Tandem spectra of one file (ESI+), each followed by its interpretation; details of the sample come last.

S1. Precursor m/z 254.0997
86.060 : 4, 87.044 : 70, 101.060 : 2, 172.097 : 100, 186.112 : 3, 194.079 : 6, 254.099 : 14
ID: Tentatively 2-[acetyl(2-acetyloxyethyl)amino]ethyl acetate, CC(=O)OCCN(CCOC(C)=O)C(C)=O (C10H17NO5, [M+Na]+). Class: Carboxylic acids and derivatives. Retention 6.3 min.
Candidates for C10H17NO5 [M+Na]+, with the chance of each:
- 2-[acetyl(2-acetyloxyethyl)amino]ethyl acetate, CC(=O)OCCN(CCOC(C)=O)C(C)=O: 0.65
- something else: 0.35

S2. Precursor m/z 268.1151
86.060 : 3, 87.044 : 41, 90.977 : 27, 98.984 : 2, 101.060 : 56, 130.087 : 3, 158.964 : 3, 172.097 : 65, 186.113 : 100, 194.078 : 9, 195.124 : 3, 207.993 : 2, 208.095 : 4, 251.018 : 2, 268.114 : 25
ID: Best ion formula, uncertain: C11H19NNaO5+. Another ion of the same compound would help confirm this. Retention 6.3 min.

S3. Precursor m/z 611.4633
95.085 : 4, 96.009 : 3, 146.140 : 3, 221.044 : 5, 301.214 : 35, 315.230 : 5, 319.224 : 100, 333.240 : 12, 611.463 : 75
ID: Likely formula C37H64O5 ([M+Na]+, ion C37H64NaO5+). Retention 6.4 min.

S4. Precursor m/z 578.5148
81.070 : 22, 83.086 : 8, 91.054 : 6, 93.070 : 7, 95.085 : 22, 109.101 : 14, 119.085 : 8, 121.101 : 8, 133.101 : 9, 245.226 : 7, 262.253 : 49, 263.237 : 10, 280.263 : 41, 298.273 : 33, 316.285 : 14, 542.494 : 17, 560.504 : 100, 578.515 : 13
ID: Neutral losses: H2O to 560.504, 2 H2O to 542.494. Likely formula C36H67NO4 ([M+H]+, ion C36H68NO4+). Retention 6.4 min.

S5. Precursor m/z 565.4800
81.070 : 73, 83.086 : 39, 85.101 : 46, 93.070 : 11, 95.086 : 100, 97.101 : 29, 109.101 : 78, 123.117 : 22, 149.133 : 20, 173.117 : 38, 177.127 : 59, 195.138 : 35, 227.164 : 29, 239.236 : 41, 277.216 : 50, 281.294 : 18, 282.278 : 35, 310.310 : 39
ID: Small ions: 149.133 C11H17+, 123.117 C9H15+, 109.101 C8H13+, 97.101 C7H13+, 95.086 C7H11+, 85.101 C6H13+, 83.086 C6H11+, 81.070 C6H9+. No confident formula. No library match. Retention 6.5 min.

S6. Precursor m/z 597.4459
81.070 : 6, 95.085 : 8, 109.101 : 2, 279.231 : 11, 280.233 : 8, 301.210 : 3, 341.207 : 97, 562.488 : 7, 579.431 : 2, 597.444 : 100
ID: Small ions: 95.085 C7H11+, 81.070 C6H9+. No confident formula. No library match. Retention 6.5 min.

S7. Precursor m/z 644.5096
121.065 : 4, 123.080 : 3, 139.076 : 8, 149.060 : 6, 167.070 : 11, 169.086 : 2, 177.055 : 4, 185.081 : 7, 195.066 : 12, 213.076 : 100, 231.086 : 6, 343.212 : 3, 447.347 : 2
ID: Likely formula C36H66O8 ([M+NH4]+, ion C36H70NO8+). Retention 6.5 min.

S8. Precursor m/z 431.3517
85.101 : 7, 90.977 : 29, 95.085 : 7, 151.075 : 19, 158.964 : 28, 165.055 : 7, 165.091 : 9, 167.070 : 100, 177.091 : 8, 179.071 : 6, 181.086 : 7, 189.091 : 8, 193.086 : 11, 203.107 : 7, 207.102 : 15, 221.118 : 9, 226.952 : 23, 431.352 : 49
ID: Best ion formula, uncertain: C28H47O3+. Retention 6.6 min.
Candidates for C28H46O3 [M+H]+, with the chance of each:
- CC(=CCC1=C(O)C(C)=C(C)C(=O)C1=O)CCCC(C)CCCC(C)CCCC(C)C: 0.14
- CC1=C(C)C2=C(CCC(C)(CCCC(C)CCCC(C)CCCC(C)C)O2)C(=O)C1=O: 0.12
- something else: 0.74

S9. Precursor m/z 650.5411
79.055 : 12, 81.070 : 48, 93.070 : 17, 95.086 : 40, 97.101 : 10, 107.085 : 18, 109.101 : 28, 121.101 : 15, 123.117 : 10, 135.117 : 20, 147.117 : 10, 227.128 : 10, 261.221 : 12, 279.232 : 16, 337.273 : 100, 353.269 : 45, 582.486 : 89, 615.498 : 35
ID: Small ions: 135.117 C10H15+, 121.101 C9H13+, 109.101 C8H13+, 107.085 C8H11+, 95.086 C7H11+, 93.070 C7H9+, 81.070 C6H9+, 79.055 C6H7+. No confident formula. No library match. Retention 6.6 min.

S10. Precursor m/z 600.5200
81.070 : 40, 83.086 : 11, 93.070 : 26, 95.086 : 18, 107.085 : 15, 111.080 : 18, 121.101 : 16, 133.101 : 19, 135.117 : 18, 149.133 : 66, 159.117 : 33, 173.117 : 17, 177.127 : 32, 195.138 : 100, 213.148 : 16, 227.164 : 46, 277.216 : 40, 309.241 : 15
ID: Best ion formula, uncertain: C35H70NO6+. Retention 6.6 min.

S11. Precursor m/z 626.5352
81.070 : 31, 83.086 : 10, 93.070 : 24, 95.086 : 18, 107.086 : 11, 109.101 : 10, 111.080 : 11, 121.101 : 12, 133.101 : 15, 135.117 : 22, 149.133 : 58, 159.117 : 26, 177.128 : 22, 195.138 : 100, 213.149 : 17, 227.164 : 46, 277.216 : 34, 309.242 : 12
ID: Likely formula C37H68O6 ([M+NH4]+, ion C37H72NO6+). Retention 6.7 min.

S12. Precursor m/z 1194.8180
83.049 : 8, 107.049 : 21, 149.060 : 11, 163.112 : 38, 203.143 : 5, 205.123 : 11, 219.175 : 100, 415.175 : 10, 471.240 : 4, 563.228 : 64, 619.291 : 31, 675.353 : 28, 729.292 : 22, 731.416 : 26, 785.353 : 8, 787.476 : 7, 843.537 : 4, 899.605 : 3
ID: [M+NH4]+ of C73H108O12, probably Antioxidant 1010, CC(C)(C)c1cc(CCC(=O)OCC(COC(=O)CCc2cc(C(C)(C)C)c(O)c(C(C)(C)C)c2)(COC(=O)CCc2cc(C(C)(C)C)c(O)c(C(C)(C)C)c2)COC(=O)CCc2cc(C(C)(C)C)c(O)c(C(C)(C)C)c2)cc(C(C)(C)C)c1O. Retention 6.7 min.
Candidates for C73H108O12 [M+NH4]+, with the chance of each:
- Antioxidant 1010, CC(C)(C)c1cc(CCC(=O)OCC(COC(=O)CCc2cc(C(C)(C)C)c(O)c(C(C)(C)C)c2)(COC(=O)CCc2cc(C(C)(C)C)c(O)c(C(C)(C)C)c2)COC(=O)CCc2cc(C(C)(C)C)c(O)c(C(C)(C)C)c2)cc(C(C)(C)C)c1O: 0.85
- something else: 0.15

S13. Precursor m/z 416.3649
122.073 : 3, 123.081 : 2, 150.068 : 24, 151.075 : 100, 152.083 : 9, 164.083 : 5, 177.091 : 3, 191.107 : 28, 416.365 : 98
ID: Ranked ion formulas (unconfirmed): C24H51NO2P+ (100% of fragment height). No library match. Retention 6.7 min.

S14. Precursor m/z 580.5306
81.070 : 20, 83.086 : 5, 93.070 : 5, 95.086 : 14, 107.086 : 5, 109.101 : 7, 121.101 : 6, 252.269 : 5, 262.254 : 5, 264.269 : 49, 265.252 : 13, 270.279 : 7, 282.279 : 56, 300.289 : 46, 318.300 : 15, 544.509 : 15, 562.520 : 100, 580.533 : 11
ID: Neutral losses: H2O to 562.520, 2 H2O to 544.509. A weak lead: Cer 36:2;O3, C36H69NO4, [M+H]+. Retention 6.7 min.

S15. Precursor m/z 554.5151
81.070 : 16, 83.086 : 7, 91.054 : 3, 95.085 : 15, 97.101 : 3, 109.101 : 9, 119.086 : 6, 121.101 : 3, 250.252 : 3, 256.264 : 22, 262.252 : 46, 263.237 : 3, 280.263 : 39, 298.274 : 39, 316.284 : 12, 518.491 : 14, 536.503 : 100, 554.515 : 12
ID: Neutral losses: H2O to 536.503. A weak lead: Cer 34:1;O3, C34H67NO4, [M+H]+. Retention 6.8 min.

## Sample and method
Source: Zea mays, Bacillus subtilis
MS platform: Q-Exactive
Preparation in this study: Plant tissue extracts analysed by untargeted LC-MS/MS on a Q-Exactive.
Time: time point T2
Material: seed
Title: Corn Time Laps II
Tags: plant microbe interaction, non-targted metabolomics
